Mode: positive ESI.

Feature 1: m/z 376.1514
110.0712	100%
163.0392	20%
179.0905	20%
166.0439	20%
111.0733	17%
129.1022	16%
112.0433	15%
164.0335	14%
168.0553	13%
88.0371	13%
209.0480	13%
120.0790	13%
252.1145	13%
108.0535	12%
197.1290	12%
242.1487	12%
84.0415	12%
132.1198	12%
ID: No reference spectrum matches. Formula: undetermined. Retention 99 s.

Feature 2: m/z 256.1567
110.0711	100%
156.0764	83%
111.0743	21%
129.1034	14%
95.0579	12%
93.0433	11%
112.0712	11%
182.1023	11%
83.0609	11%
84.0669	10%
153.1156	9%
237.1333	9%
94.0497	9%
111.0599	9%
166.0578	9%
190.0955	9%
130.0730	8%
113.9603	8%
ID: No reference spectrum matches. Formula: undetermined. By mass alone: 83.0609 C4H7N2+. Retention 133 s.

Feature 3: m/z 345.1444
136.0755	100% C8H10NO+
119.0516	43%
91.0531	35% C7H7+
137.0789	21%
216.1325	19%
198.1429	18%
144.0854	17%
181.0959	15% C9H13N2O2+
88.0399	15% C3H6NO2+
182.9943	14%
222.0841	13%
172.1116	12% C12H14N+
92.0568	12%
165.0522	11%
84.0816	11% C5H10N+
116.0339	11% C4H6NO3+
177.0850	11%
229.1261	11%
ID: Best ion formula, uncertain: C18H21N2O5+. Retention 172 s.
Chance of each structure for C18H20N2O5 [M+H]+: Tyr-Tyr, NC(Cc1ccc(O)cc1)C(=O)NC(Cc1ccc(O)cc1)C(=O)O (0.23) | NC(Cc1ccc(OC(=O)C(N)Cc2cccc(O)c2)cc1)C(=O)O (0.06) | other (0.71)

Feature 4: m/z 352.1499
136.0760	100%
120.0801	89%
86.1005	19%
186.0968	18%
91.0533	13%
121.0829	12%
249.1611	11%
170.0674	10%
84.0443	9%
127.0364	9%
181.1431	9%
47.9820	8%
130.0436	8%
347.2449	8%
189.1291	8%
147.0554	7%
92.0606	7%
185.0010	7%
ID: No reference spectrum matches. Formula: undetermined. By mass alone: 84.0443 C4H6NO+. Retention 183 s.

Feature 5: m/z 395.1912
186.1246	100% C8H16N3O2+
127.0879	67% C6H11N2O+
169.0987	63%
141.1029	62% C7H13N2O+
182.0812	28% C9H12NO3+
129.1025	26%
124.0779	23%
136.0744	21%
361.1431	21%
165.0588	19%
116.0701	17% C5H10NO2+
128.0874	16%
98.0252	15%
152.0712	15% C8H10NO2+
120.0771	15%
98.1054	14%
208.0625	13%
99.0550	12% C4H7N2O+
ID: Tentatively Asn-Val-Tyr, CC(C)C(NC(=O)C(N)CC(N)=O)C(=O)NC(Cc1ccc(O)cc1)C(=O)O or a related isomer (C18H26N4O6, [M+H]+). Retention 184 s.
Chance of each structure for C18H26N4O6 [M+H]+: Asn-Val-Tyr, CC(C)C(NC(=O)C(N)CC(N)=O)C(=O)NC(Cc1ccc(O)cc1)C(=O)O (0.65) | other (0.35)

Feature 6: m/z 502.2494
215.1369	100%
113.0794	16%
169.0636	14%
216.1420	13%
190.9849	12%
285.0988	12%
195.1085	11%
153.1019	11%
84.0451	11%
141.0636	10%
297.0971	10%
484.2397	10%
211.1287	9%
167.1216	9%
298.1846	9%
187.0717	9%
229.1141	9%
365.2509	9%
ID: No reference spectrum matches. Formula: undetermined. Losses from the precursor: H2O to 484.2397. By mass alone: 84.0451 C4H6NO+. Retention 185 s.

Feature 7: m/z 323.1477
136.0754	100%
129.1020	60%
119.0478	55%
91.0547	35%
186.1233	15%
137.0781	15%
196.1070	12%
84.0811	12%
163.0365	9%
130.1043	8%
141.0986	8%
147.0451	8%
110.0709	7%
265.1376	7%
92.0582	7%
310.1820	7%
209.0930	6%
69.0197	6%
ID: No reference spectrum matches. Formula: undetermined. By mass alone: 91.0547 C7H7+, 84.0811 C5H10N+. Retention 190 s.

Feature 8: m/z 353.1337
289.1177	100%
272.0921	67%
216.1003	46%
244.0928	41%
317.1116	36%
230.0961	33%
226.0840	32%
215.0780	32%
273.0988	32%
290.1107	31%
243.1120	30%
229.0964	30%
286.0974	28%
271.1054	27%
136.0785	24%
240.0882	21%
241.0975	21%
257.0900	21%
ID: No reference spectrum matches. Formula: undetermined. Losses from the precursor: 2 H2O to 317.1116, CH2O2 + H2O to 289.1177. Retention 191 s.

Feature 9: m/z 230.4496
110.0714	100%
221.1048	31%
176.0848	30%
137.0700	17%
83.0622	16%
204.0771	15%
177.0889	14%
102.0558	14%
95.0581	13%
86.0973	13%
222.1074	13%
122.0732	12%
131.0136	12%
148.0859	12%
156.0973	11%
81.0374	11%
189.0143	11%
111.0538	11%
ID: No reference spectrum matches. Formula: undetermined. Retention 193 s.

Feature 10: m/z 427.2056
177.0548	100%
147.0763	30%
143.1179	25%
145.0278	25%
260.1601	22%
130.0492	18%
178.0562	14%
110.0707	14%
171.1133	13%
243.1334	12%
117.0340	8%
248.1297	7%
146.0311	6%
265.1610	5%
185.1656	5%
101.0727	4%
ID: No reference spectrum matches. Formula: undetermined. Retention 196 s.

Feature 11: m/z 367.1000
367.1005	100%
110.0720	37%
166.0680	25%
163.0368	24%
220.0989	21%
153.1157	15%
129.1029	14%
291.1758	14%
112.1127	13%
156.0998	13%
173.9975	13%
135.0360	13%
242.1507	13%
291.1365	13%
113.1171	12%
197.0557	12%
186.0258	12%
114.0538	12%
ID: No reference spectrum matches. Formula candidates: C16H20ClN4O2S+ (82% of fragment height). By mass alone: 112.1127 C7H14N+. Retention 201 s.

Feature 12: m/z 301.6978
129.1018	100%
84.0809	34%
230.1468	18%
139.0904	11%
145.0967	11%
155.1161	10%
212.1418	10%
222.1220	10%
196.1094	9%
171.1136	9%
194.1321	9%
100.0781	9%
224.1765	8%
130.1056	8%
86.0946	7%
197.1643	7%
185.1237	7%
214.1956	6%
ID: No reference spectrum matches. Formula: undetermined. By mass alone: 84.0809 C5H10N+. Retention 208 s.

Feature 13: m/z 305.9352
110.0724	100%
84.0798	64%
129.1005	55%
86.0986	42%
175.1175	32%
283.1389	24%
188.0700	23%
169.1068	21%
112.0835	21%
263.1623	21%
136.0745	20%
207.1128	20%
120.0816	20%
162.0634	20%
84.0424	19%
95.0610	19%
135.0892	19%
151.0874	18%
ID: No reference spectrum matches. Formula: undetermined. By mass alone: 95.0610 C5H7N2+, 84.0798 C5H10N+. Retention 217 s.

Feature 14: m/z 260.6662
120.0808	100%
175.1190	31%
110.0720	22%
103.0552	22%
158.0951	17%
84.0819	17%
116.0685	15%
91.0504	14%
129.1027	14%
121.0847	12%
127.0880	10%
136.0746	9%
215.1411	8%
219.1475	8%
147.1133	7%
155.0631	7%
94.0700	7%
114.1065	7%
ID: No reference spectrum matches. Formula: undetermined. Retention 218 s.

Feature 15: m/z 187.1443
84.0806	100% C5H10N+
152.1446	51%
86.0972	26% C5H12N+
129.1008	25%
122.0945	14%
112.0754	10% C6H10NO+ loss of C3H9NO
110.0970	9% C7H12N+ loss of C2H7NO2
132.1002	8%
116.9687	7%
155.1164	7%
87.0976	7%
111.0908	7% C6H11N2+ loss of C3H8O2
94.0633	6%
96.0503	6%
113.1172	6%
114.0921	6% C6H12NO+ loss of C3H7NO
123.1073	5%
98.0995	5%
ID: Best ion formula, uncertain: C9H19N2O2+. Retention 220 s.

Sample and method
Species: Solanum tuberosum
Instrument: maXis Impact
Run details: strain: Atlantic; flesh color: White; treatment: Baked; material: potato tuber; method: C18 reversed-phase, positive polarity, maXis Impact
Study: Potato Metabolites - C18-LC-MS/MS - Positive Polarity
